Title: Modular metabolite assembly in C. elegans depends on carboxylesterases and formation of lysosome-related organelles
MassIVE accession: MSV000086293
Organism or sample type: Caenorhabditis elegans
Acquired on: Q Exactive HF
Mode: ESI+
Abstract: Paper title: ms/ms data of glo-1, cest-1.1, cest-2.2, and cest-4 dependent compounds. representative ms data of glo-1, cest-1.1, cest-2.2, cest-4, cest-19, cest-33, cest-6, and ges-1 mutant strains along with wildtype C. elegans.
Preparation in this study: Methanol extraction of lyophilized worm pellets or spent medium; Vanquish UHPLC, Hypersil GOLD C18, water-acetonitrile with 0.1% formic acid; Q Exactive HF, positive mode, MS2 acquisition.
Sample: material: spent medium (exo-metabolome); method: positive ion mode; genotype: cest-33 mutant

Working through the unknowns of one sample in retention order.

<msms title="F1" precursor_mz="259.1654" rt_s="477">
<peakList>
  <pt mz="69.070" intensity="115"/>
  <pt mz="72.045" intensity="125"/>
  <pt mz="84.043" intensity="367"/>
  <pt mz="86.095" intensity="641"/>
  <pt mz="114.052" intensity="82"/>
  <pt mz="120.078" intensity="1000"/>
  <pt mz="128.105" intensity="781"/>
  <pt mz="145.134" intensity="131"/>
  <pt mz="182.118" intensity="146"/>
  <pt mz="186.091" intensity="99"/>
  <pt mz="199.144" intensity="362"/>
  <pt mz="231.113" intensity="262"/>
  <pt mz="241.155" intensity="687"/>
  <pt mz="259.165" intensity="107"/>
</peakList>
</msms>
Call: Neutral losses: H2O to 241.155, C2H4O2 to 199.144. Fragments: 241.155 C12H21N2O3+, 86.095 C5H12N+. Likely formula C12H22N2O4 ([M+H]+, ion C12H23N2O4+). (p = 0.83)

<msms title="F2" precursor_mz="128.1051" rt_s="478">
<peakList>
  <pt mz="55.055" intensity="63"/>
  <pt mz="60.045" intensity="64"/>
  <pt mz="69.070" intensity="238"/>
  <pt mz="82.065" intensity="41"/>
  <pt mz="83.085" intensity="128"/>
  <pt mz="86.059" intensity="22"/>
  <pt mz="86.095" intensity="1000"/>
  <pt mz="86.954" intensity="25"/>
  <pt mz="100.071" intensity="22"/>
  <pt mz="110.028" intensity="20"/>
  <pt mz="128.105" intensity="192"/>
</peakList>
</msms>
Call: Neutral losses: C2H2O to 86.095. Fragments with one fitting formula: 83.085 C6H11+.

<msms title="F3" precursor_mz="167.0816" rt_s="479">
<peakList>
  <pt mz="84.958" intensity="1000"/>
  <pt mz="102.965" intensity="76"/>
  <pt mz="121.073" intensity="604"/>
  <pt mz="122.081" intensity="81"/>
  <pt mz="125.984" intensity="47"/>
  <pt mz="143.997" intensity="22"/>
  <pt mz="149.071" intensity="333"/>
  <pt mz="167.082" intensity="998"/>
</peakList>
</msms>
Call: Neutral losses: H2O to 149.071. Ion formula probably C8H11N2O2+. This spectrum alone may not be enough to confirm it.
